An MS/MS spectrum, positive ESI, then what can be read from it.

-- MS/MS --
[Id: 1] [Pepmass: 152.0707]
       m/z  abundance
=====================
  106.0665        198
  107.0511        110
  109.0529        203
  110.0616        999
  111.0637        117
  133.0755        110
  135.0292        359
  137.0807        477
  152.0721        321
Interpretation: Best ion formula, uncertain: C8H10NO2+. Possibly formed in the source. Some main peaks are unassigned, so the spectrum may be mixed. tR 512 s. Collision energy 15.

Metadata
Acquired on: Waters SYNAPT G2-S
